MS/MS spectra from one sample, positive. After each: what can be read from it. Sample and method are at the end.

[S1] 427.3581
strong (>30%): 149.096 [C10H13O+] 145.099 161.131 [C12H17+]
medium (5-30%): 165.090 [C10H13O2+] 147.117 [C11H15+] 159.118 109.102 [C8H13+] 219.181 177.163 [C13H21+] 111.082 255.215 121.101 [C9H13+] 187.148 [C14H19+] 203.137
Call: Tentative composition C29H47O2+. It comes off at 9.6 min.
Candidates for C29H46O2 [M+H]+, with the chance of each: Cholesta-3,5-dien-3-ol acetate, CC(=O)OC1=CC2=CCC3C(CCC4(C)C(C(C)CCCC(C)C)CCC34)C2(C)CC1 (0.15) | CC(=O)OC1CCC2(C)C(=CCC3C2CCC2(C)C(C(C)C=CCC(C)C)CCC32)C1 (0.10) | CC(=O)OC1CCC2(C)C(=CCC3C2CCC2(C)C(C(C)=CCCC(C)C)CCC32)C1 (0.06) | 3b-acetoxycholest-5,24-diene, CC(=O)OC1CCC2(C)C(=CCC3C2CCC2(C)C(C(C)CCC=C(C)C)CCC32)C1 (0.04) | CC(C)C(C)C=CC(C)C1CCC2C3CC=C4CC(OC=O)CCC4(C)C3CCC12C (0.03) | something else (0.62)

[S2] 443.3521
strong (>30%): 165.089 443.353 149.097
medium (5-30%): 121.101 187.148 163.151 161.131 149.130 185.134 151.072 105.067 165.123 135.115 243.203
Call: Tentative composition C29H47O3+. Much of the strong signal is not assigned to this ion. It comes off at 9.4 min.

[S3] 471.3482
strong (>30%): 471.347 [C30H47O4+ precursor] 235.169 [C15H23O2+] 189.163 [C14H21+]
medium (5-30%): 175.149 [C13H19+] 177.164 [C13H21+] 135.116 [C10H15+] 217.159 [C15H21O+] 317.211 [C20H29O3+] 453.338 [C30H45O3+ loss of H2O] 271.205 [C19H27O+] 236.172 133.101 [C10H13+] 121.101 [C9H13+] 119.086 [C9H11+]
Call: [M+H]+ of C30H46O4; best candidate, uncertain: enoxolone, CC1(C(=O)O)CCC2(C)CCC3(C)C(=CC(=O)C4C5(C)CCC(O)C(C)(C)C5CCC43C)C2C1. It comes off at 10.6 min.
Candidates for C30H46O4 [M+H]+, with the chance of each: enoxolone, CC1(C(=O)O)CCC2(C)CCC3(C)C(=CC(=O)C4C5(C)CCC(O)C(C)(C)C5CCC43C)C2C1 (0.60) | CC1(C(=O)O)CCC2(C)CCC3(C)C(C(=O)C=C4C5(C)CCC(O)C(C)(C)C5CCC43C)C2C1 (0.08) | Obtusilin, CC1CCC2(C(=O)O)CCC3(C)C(=CC(=O)C4C5(C)CCC(O)C(C)(C)C5CCC43C)C2C1C (0.04) | something else (0.28)

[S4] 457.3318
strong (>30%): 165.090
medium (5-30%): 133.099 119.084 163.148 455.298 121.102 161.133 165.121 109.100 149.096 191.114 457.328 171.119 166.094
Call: Likely formula C29H44O4 ([M+H]+, ion C29H45O4+). It comes off at 9.1 min.

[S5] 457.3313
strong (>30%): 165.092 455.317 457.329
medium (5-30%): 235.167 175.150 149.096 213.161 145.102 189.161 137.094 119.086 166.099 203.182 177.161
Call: Tentative composition C29H45O4+. It comes off at 10.2 min.

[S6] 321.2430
strong (>30%): 151.112 [C10H15O+]
medium (5-30%): 152.115 321.241 [C20H33O3+ precursor] 122.074 165.130 109.066 303.231 [C20H31O2+ loss of H2O]
weak (<5%): 123.076 175.147 163.113 180.142 135.078 145.091 135.119
Call: Ion formula C20H33O3+; adduct and structure open. This scan alone may not settle the call. It comes off at 9.4 min.

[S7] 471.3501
strong (>30%): 471.350 [C30H47O4+ precursor]
medium (5-30%): 235.169 [C15H23O2+] 317.211 [C20H29O3+] 189.163 [C14H21+] 175.149 [C13H19+] 217.159 [C15H21O+] 135.117 [C10H15+] 271.206 [C19H27O+] 407.333 [C29H43O+ loss of CH2O2 + H2O] 149.097 [C10H13O+] 177.164 [C13H21+] 425.343 [C29H45O2+ loss of CH2O2] 263.165 [C16H23O3+] 119.085 [C9H11+]
Call: Likely enoxolone, CC1(C(=O)O)CCC2(C)CCC3(C)C(=CC(=O)C4C5(C)CCC(O)C(C)(C)C5CCC43C)C2C1 (C30H46O4, [M+H]+). It comes off at 9.9 min.
Candidates for C30H46O4 [M+H]+, with the chance of each: enoxolone, CC1(C(=O)O)CCC2(C)CCC3(C)C(=CC(=O)C4C5(C)CCC(O)C(C)(C)C5CCC43C)C2C1 (0.86) | something else (0.14)

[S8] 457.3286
strong (>30%): 165.091 [C10H13O2+] 457.327 [C29H45O4+ precursor]
medium (5-30%): 166.095 137.094 149.096 [C10H13O+]
weak (<5%): 135.121 357.225 189.125 217.156 109.098 339.222 205.119 177.161 95.086
Call: Tentative composition C29H45O4+. This scan alone may not settle the call. It comes off at 10.5 min.

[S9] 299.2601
strong (>30%): 141.127 [C9H17O+] 109.102 [C8H13+] 123.117 [C9H15+] 95.086 [C7H11+] 107.086 [C8H11+] 133.102 [C10H13+]
medium (5-30%): 147.117 [C11H15+] 105.070 [C8H9+] 119.085 [C9H11+] 161.131 [C12H17+] 142.130 169.160 [C11H21O+] 253.254 [C17H33O+ loss of CH2O2] 149.134
Call: Tentative composition C18H35O3+. Class: Fatty Acyls. It comes off at 10.7 min.

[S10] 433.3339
strong (>30%): 273.222 [C19H29O+] 255.211 [C19H27+]
medium (5-30%): 415.321 [C27H43O3+ loss of H2O] 274.225 147.117 [C11H15+] 161.133 [C12H17+] 256.214 159.117 [C12H15+] 173.133 [C13H17+] 357.280 [C24H37O2+ loss of C3H8O2] 433.332 [C27H45O4+ precursor] 145.101 [C11H13+] 135.119 416.325
Call: Tentatively Barbourgenin, CC1C2C(CC3C4CCC5CC(O)CCC5(C)C4CCC32C)OC12CCC(CO)CO2 or a related isomer (C27H44O4, [M+H]+). It comes off at 9.9 min.

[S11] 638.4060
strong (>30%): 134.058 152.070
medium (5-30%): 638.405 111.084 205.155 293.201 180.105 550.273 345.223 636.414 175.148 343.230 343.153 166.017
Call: Tentative composition C38H56NO7+. It comes off at 9.4 min.

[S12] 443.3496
strong (>30%): 165.091 [C10H13O2+]
medium (5-30%): 149.097 149.131 137.095 [C9H13O+] 177.165 189.162 166.096 245.144 107.083 119.089 123.117 [C9H15+] 137.133 [C10H17+]
weak (<5%): 109.102 [C8H13+] 255.227
Call: Tentative composition C29H47O3+. This scan alone may not settle the call. It comes off at 11.0 min.

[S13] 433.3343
strong (>30%): 255.212 [C19H27+] 273.223 [C19H29O+]
medium (5-30%): 256.215 274.226 161.133 [C12H17+] 415.323 [C27H43O3+ loss of H2O] 147.118 [C11H15+] 159.117 [C12H15+] 173.133 [C13H17+] 433.334 [C27H45O4+ precursor] 357.280 [C24H37O2+ loss of C3H8O2] 145.101 [C11H13+]
weak (<5%): 416.324 113.060
Call: Tentatively Barbourgenin, CC1C2C(CC3C4CCC5CC(O)CCC5(C)C4CCC32C)OC12CCC(CO)CO2 or a related isomer (C27H44O4, [M+H]+). It comes off at 10.0 min.

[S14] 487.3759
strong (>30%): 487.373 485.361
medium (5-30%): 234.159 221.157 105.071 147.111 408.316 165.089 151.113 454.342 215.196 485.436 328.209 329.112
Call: Low-mass fragments fit 105.071 C8H9+. Tentative formulas, best first: C26H51N2O6+ 0.09. It comes off at 9.5 min.

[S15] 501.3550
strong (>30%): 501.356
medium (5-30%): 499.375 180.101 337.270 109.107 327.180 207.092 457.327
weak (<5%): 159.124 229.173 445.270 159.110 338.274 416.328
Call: Unknown. It comes off at 9.4 min.

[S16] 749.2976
strong (>30%): 749.298 [C42H46NaO11+ precursor] 578.159 [C32H27NaO9+•] 377.138 548.277 579.163 395.147
medium (5-30%): 547.267 549.280 194.130 [C12H18O2+•] 378.142 240.006 377.243 [C24H34NaO2+] 580.166 376.131
Call: Tentatively CC(=CCOc1c2c(cc3occc13)OC1(C=C2)OC(CCC(C)=CCOc2c3ccoc3cc3oc(=O)ccc23)C(C)(C)O1)CCC(O)C(C)(C)O or a related isomer (C42H46O11, [M+Na]+). It comes off at 10.9 min.
Candidates for C42H46O11 [M+Na]+, with the chance of each: CC(=CCOc1c2c(cc3occc13)OC1(C=C2)OC(CCC(C)=CCOc2c3ccoc3cc3oc(=O)ccc23)C(C)(C)O1)CCC(O)C(C)(C)O (0.37) | Paradisin A, CC(=CCOc1c2ccoc2cc2oc(=O)ccc12)CCC(OC(C)(C)C(O)CCC(C)=CCOc1c2ccoc2cc2oc(=O)ccc12)C(C)(C)O (0.19) | CC(=CCOc1c2c(cc3ccoc13)OC1(C=C2)OC(CCC(C)=CCOc2c3ccoc3cc3oc(=O)ccc23)C(C)(C)O1)CCC(O)C(C)(C)O (0.04) | something else (0.40)

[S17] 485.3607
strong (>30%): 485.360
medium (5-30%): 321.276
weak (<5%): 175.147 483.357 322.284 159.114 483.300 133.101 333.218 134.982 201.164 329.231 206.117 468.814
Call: Low-mass fragments fit 133.101 C10H13+. It comes off at 10.5 min.

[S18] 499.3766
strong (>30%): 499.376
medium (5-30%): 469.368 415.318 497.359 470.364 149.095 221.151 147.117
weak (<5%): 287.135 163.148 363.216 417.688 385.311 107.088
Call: Tentative composition C30H52NaO4+. It comes off at 9.3 min.

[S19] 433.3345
strong (>30%): 255.212 [C19H27+] 273.223 [C19H29O+]
medium (5-30%): 256.215 161.133 [C12H17+] 147.117 [C11H15+] 274.226 415.323 [C27H43O3+ loss of H2O] 173.133 [C13H17+] 159.117 [C12H15+] 433.334 [C27H45O4+ precursor] 145.101 [C11H13+]
weak (<5%): 357.281 [C24H37O2+ loss of C3H8O2] 416.327 121.102
Call: Tentatively Barbourgenin, CC1C2C(CC3C4CCC5CC(O)CCC5(C)C4CCC32C)OC12CCC(CO)CO2 or a related isomer (C27H44O4, [M+H]+). It comes off at 10.1 min.

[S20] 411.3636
strong (>30%): 149.097 [C10H13O+] 189.127 [C13H17O+]
medium (5-30%): 175.112 [C12H15O+] 190.132 203.144 [C14H19O+] 121.101 [C9H13+] 188.117 207.088 411.365 [C29H47O+ precursor] 367.240 131.086 [C10H11+] 155.070 165.095 133.102 [C10H13+]
Call: Tentative composition C29H47O+. It comes off at 9.1 min.
Candidates for C29H46O [M+H]+, with the chance of each: CC(C)=CCCC(C)CCCC(C)=CCCC1(C)CCc2cc(C)c(C)c(C)c2O1 (0.14) | CCC1=CC2=CC(=O)CCC2(C)C2CCC3(C)C(C(C)CCCC(C)C)CCC3C12 (0.05) | CC(C)CCCC(C)C1CCC2C3CCC4=CC(=O)C5(CC5)CC4(C)C3CCC12C (0.04) | something else (0.77)

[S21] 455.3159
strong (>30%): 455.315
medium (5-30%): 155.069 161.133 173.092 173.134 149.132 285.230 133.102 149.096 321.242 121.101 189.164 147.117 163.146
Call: Ion formula C27H44NaO4+; adduct and structure open. This ion alone may not settle the call. It comes off at 9.9 min.

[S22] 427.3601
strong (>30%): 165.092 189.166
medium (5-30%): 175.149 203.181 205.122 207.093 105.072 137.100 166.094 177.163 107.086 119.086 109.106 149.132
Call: Tentative composition C29H47O2+. This scan alone may not settle the call. It comes off at 10.9 min.

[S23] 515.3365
strong (>30%): 515.335 [C29H48NaO6+ precursor] 497.325 [C29H46NaO5+ loss of H2O]
medium (5-30%): 498.327 479.316 513.342
weak (<5%): 499.326 207.098 [C10H16NaO3+] 107.086 [C8H11+] 165.087 147.123 235.095 [C11H16NaO4+] 470.283 155.102 495.359
Call: Tentative composition C29H48NaO6+. This scan alone may not settle the call. It comes off at 9.4 min.

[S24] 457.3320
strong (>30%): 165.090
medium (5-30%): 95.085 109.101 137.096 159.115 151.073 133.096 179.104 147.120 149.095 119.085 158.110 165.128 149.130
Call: Tentative composition C29H45O4+. It comes off at 9.2 min.

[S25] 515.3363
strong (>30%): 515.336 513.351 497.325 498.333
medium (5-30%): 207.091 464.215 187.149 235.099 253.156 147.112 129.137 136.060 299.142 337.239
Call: Tentative composition C29H48NaO6+. This scan alone may not settle the call. It comes off at 9.4 min.

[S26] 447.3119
strong (>30%): 255.211 [C19H27+] 273.222 [C19H29O+] 256.213 151.077
medium (5-30%): 159.116 [C12H15+] 274.223 147.116 [C11H15+] 173.132 [C13H17+] 191.104 161.132 [C12H17+] 165.093 275.236 [C19H31O+] 447.307 [C27H43O5+ precursor] 213.161
Call: Tentative composition C27H43O5+. This scan alone may not settle the call. It comes off at 9.7 min.

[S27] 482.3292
strong (>30%): 309.258 [C23H33+] 165.091 [C10H13O2+] 355.264 [C24H35O2+] 145.101 [C11H13+] 337.255 [C24H33O+] 149.132 [C11H17+] 310.261
medium (5-30%): 149.095 [C10H13O+] 110.059 [C6H8NO+] 201.162 356.269 147.117 [C11H15+] 199.148 [C15H19+] 166.095
Call: Likely formula C30H43NO4 ([M+H]+, ion C30H44NO4+). Class: Steroids and steroid derivatives. It comes off at 9.1 min.
Candidates for C30H43NO4 [M+H]+, with the chance of each: CC(CCC(=O)Nc1ccccc1O)C1CCC2C3CCC4CC(O)CCC4(C)C3CC(=O)C12C (in silico) (0.07) | CC(CCC(=O)Nc1ccc(O)cc1)C1CCC2C3CCC4CC(O)CCC4(C)C3CC(=O)C12C (in silico) (0.06) | something else (0.87)

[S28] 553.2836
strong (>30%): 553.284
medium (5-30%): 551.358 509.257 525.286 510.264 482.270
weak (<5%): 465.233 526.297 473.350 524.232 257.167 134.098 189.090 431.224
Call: Mass differences fit CO to 525.286. Low-mass fragments fit 134.098 C9H12N+. It comes off at 10.2 min.

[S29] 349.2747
strong (>30%): 179.143 [C12H19O+] 349.275 [C22H37O3+ precursor]
medium (5-30%): 123.080 [C8H11O+] 109.066 [C7H9O+] 180.146 293.209 [C18H29O3+ loss of C4H8] 151.110 193.157
weak (<5%): 331.269 294.217 95.085 135.117 147.116 122.072
Call: Tentatively 12,15-Epoxy-13,14-dimethyleicosa-10,12,14-trienoic acid, CCCCCc1oc(C=CCCCCCCCCC(=O)O)c(C)c1C or a related isomer (C22H36O3, [M+H]+). It comes off at 10.5 min.
Candidates for C22H36O3 [M+H]+, with the chance of each: 12,15-Epoxy-13,14-dimethyleicosa-10,12,14-trienoic acid, CCCCCc1oc(C=CCCCCCCCCC(=O)O)c(C)c1C (0.34) | 10-(4-octylfuran-3-yl)dec-8-enoic acid, CCCCCCCCc1cocc1CC=CCCCCCCC(=O)O (0.04) | something else (0.62)

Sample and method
Sample origin: Homo sapiens
Mass spectrometer: maXis
Study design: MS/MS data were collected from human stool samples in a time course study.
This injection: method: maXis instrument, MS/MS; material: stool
Data set: Human Stool Study from Human Stool
MassIVE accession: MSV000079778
